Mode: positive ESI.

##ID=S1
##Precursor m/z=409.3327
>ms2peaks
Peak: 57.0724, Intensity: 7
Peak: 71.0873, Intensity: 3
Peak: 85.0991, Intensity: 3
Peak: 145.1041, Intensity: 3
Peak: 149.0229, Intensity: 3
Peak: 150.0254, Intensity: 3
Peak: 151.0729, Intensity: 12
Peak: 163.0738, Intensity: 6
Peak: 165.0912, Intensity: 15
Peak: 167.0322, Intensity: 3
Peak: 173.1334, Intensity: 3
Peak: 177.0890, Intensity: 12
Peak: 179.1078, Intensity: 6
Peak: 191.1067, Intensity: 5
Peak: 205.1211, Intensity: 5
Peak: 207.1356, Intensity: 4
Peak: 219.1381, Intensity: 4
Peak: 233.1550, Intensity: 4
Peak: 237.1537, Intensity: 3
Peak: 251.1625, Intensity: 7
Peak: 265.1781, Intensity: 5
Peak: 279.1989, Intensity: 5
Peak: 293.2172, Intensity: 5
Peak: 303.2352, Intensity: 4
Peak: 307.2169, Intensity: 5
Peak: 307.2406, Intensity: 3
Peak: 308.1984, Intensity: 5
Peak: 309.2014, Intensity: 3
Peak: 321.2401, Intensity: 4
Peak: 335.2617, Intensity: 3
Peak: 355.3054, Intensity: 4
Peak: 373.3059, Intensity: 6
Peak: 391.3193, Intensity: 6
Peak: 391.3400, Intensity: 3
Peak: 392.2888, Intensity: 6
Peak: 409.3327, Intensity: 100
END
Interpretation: Neutral losses: H2O to 391.3193. Fragments with one fitting formula: 173.1334 C13H17+. Eluted at 2.1 min.

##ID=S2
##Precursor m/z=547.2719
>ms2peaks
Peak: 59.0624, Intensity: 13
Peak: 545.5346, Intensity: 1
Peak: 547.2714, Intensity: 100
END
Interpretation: Ion formula probably C25H45N2O7P2+. Another ion of the same compound would help confirm this. Eluted at 2.1 min.

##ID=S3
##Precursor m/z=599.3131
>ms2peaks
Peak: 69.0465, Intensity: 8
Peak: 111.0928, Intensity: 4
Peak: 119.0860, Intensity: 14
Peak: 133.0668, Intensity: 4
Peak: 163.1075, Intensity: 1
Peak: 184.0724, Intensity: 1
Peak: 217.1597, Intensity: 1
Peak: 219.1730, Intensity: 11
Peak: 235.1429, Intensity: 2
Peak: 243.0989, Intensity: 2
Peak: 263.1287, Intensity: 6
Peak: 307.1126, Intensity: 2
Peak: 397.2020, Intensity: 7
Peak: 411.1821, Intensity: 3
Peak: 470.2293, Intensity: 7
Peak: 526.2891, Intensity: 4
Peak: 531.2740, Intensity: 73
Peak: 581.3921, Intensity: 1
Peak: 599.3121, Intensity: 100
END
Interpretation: Fragments with one fitting formula: 119.0860 C9H11+, 111.0928 C6H11N2+. Eluted at 2.2 min.

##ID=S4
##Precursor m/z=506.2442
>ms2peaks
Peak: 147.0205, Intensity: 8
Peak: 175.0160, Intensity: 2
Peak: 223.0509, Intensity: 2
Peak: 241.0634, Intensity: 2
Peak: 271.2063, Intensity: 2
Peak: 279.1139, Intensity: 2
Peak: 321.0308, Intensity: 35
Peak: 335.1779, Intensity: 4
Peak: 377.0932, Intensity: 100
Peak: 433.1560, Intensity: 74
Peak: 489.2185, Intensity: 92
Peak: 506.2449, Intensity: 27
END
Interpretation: Ion C23H42NO7P2+, likely [M+NH4]+ of C23H38O7P2; structure open. Confidence 0.81. Eluted at 2.1 min.
Annotated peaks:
- m/z 147.0205 C5H8O3P+
- m/z 321.0308 C11H15O7P2+
- m/z 335.1779 C19H28O3P+
- m/z 377.0932 C15H23O7P2+
- m/z 433.1560 C19H31O7P2+
- m/z 489.2185 C23H39O7P2+
- m/z 506.2449 C23H42NO7P2+ precursor
Structure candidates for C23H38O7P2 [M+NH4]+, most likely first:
- 0.18 CC(C)(C)c1cc(C(C)(C)C)c(OP2OCC3(CO2)COP(=O)(O)OC3)c(C(C)(C)C)c1 (in silico)
- 0.82 something else

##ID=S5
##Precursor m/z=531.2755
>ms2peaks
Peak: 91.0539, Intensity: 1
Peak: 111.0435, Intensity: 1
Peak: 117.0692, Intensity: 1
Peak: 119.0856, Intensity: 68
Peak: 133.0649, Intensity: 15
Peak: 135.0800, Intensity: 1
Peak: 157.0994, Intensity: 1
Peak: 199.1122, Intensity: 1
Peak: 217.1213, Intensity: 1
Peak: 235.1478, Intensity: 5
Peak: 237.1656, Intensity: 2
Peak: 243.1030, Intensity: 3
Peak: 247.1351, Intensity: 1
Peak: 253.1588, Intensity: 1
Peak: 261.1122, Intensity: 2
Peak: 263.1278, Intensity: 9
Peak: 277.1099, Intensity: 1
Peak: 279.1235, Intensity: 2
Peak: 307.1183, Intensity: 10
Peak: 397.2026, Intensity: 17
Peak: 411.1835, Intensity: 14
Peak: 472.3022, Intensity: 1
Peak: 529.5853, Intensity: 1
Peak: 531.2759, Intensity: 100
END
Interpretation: Ion formula probably C33H39O6+. Another ion of the same compound would help confirm this. Confidence 0.78. Eluted at 2.2 min.
Annotated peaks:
- m/z 119.0856 C9H11+
- m/z 133.0649 C9H9O+
- m/z 235.1478 C18H19+
- m/z 243.1030 C15H15O3+
- m/z 263.1278 C15H19O4+
- m/z 307.1183 C16H19O6+
- m/z 397.2026 C24H29O5+
- m/z 531.2759 C33H39O6+ precursor

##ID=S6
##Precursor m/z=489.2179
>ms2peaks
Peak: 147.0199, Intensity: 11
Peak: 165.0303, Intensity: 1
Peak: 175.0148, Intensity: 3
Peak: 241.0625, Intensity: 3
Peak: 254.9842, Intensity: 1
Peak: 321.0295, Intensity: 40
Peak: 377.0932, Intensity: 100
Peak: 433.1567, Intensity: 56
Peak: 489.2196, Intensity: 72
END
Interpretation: Ion formula probably C23H39O7P2+. Another ion of the same compound would help confirm this. Confidence 0.79. Eluted at 2.1 min.
Annotated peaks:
- m/z 147.0199 C5H8O3P+
- m/z 321.0295 C11H15O7P2+
- m/z 377.0932 C15H23O7P2+
- m/z 433.1567 C19H31O7P2+
- m/z 489.2196 C23H39O7P2+ precursor

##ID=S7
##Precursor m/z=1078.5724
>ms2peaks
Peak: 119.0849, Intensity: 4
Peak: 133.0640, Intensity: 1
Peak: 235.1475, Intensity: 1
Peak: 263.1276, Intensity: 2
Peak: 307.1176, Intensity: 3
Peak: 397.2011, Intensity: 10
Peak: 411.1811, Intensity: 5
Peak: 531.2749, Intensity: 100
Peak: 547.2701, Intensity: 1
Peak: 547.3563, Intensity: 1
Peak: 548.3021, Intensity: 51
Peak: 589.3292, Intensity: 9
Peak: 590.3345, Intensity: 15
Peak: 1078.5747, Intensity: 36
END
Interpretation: Ion formula probably C66H80NO12+. Another ion of the same compound would help confirm this. Much of the strong signal is not assigned to this ion. Eluted at 2.2 min.

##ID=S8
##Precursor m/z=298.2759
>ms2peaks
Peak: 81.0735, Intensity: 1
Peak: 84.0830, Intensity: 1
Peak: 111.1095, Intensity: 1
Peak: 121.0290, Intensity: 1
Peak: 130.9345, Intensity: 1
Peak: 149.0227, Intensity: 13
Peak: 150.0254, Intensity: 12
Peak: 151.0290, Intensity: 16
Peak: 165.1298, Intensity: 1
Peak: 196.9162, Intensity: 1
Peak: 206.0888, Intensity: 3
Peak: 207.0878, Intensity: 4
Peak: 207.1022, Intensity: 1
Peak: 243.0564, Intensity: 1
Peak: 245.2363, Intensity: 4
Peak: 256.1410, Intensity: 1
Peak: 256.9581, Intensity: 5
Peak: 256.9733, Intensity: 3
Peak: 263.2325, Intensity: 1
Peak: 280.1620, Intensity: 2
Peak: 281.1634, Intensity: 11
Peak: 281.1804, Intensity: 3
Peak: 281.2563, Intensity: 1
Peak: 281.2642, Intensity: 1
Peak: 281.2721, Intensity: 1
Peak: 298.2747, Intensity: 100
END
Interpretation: The ion is C18H36NO2+. A better scan would help confirm this. Eluted at 2.0 min.

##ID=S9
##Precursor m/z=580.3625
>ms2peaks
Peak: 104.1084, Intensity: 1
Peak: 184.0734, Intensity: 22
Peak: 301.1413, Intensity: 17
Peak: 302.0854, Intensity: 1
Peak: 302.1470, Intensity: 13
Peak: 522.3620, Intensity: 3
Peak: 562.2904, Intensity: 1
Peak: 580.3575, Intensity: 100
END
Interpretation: Ion formula probably C28H55NO9P+. Likely class: Glycerophospholipids. Confidence 0.61. Eluted at 2.1 min.
Annotated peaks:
- m/z 184.0734 C5H15NO4P+
- m/z 580.3575 C28H55NO9P+ precursor

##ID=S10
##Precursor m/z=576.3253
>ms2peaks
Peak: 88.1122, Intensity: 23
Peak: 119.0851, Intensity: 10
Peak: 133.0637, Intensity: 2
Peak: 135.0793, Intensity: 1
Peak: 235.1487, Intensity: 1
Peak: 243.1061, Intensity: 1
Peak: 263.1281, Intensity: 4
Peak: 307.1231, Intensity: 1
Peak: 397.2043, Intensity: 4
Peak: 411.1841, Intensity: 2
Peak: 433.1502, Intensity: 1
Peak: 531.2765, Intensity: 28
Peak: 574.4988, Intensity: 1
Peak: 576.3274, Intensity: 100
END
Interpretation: Fragments with one fitting formula: 119.0851 C9H11+, 88.1122 C5H14N+. Eluted at 2.1 min.

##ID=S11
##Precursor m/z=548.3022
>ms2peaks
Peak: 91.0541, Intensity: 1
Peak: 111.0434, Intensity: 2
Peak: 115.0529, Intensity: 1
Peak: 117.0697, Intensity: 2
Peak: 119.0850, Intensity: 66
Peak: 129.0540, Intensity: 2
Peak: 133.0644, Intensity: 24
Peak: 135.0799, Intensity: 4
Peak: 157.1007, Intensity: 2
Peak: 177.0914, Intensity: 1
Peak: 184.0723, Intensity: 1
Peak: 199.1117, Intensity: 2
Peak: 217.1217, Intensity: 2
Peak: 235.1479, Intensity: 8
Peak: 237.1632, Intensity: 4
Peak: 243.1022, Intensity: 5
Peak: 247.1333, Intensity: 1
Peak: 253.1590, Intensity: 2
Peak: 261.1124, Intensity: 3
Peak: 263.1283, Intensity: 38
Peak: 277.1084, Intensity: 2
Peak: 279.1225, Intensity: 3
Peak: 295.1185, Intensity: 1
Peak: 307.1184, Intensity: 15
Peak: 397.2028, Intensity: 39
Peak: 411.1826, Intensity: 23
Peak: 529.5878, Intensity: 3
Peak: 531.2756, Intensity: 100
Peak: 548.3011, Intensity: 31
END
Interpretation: Ion C33H42NO6+, likely [M+NH4]+ of C33H38O6; structure open. Confidence 0.89. Eluted at 2.2 min.
Annotated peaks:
- m/z 119.0850 C9H11+
- m/z 133.0644 C9H9O+
- m/z 135.0799 C9H11O+
- m/z 235.1479 C18H19+
- m/z 243.1022 C15H15O3+
- m/z 263.1283 C15H19O4+
- m/z 307.1184 C16H19O6+
- m/z 397.2028 C24H29O5+
- m/z 411.1826 C24H27O6+
- m/z 531.2756 C33H39O6+
- m/z 548.3011 C33H42NO6+ precursor

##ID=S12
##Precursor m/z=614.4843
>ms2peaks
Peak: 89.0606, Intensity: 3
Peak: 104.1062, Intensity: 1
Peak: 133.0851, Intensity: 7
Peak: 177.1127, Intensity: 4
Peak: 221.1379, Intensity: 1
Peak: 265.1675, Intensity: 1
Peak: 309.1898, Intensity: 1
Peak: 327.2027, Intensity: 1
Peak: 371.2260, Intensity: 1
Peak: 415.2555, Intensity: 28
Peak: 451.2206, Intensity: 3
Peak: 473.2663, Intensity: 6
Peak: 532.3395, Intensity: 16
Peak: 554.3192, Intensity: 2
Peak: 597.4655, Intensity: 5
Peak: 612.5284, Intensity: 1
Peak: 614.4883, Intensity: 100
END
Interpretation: Ion C31H68NO10+, likely [M+NH4]+ of C31H64O10; structure open. Confidence 0.85. Eluted at 2.0 min.
Annotated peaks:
- m/z 89.0606 C4H9O2+
- m/z 133.0851 C6H13O3+
- m/z 177.1127 C8H17O4+
- m/z 221.1379 C10H21O5+
- m/z 371.2260 C16H35O9+
- m/z 415.2555 C18H39O10+
- m/z 614.4883 C31H68NO10+ precursor
Structure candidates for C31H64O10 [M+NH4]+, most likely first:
- 0.17 CCCCCCCCCCCCCOCCOCCOCCOCCOCCOCCOCCOCCOCCO
- 0.07 CC(C)CCCCCCCCCCOCCOCCOCCOCCOCCOCCOCCOCCOCCO
- 0.06 CCCCCCCCCCCC(C)OCCOCCOCCOCCOCCOCCOCCOCCOCCO (in silico)
- 0.70 something else

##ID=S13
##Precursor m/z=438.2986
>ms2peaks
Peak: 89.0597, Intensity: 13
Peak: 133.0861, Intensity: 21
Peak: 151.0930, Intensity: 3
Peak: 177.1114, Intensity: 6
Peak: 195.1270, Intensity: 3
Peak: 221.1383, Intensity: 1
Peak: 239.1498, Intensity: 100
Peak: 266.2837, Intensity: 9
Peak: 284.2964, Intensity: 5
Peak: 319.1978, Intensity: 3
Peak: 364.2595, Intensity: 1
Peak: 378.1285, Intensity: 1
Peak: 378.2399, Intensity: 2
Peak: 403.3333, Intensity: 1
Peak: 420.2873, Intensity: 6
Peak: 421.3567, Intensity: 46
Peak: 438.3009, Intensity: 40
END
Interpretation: Ion formula probably C21H45NO6P+. Eluted at 2.0 min.

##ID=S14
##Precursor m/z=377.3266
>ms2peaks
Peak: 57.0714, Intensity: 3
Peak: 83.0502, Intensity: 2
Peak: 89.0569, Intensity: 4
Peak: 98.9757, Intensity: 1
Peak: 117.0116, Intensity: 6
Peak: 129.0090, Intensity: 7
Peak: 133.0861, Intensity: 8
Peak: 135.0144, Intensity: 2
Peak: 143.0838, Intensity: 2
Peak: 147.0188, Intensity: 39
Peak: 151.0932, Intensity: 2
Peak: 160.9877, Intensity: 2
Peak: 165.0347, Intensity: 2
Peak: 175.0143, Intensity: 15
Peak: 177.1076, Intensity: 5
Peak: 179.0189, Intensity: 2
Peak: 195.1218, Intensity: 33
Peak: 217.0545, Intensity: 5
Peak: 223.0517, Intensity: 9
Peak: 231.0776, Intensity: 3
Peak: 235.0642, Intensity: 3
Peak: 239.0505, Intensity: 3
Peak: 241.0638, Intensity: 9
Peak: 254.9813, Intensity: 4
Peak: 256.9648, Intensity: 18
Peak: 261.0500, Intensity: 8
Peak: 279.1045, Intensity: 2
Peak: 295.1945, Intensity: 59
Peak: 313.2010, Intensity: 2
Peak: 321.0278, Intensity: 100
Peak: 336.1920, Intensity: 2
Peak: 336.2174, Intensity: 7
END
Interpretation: Ion formula probably C21H45O5+. Eluted at 2.2 min.

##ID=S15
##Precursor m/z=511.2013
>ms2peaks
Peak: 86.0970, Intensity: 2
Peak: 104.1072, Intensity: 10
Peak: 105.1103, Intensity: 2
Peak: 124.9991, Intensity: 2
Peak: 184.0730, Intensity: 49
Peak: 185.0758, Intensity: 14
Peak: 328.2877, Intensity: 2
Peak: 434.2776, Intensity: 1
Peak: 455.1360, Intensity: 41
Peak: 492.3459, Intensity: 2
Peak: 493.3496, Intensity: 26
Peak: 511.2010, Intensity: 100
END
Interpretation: Neutral losses: C4H8 to 455.1360. Fragments with one fitting formula: 104.1072 C5H14NO+. Eluted at 2.1 min.

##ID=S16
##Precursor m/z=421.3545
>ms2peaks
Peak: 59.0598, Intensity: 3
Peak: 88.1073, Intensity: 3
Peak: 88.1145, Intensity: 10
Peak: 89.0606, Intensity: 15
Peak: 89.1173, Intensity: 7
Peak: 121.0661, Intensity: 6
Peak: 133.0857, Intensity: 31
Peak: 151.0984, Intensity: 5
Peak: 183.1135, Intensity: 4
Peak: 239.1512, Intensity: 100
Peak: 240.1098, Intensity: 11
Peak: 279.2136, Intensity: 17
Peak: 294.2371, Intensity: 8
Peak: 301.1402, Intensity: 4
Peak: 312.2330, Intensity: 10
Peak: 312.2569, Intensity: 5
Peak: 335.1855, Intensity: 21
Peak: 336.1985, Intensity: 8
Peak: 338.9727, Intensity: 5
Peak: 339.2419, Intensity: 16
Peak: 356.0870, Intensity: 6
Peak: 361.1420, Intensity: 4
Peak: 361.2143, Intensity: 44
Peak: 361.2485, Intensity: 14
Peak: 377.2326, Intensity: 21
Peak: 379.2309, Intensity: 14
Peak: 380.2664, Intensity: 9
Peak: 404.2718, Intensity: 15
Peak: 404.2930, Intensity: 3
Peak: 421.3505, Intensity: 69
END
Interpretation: Ion C23H49O6+, likely [M+H]+ of C23H48O6; structure open. Eluted at 2.2 min.

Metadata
Organism or sample type: Mus musculus
Study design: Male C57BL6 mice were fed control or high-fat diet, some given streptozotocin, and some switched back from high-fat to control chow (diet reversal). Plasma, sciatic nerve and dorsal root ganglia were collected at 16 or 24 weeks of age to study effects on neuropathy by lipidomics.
Sample: treatment: control diet; time: 24 weeks of age; material: plasma; strain: C57BL/6
Dataset: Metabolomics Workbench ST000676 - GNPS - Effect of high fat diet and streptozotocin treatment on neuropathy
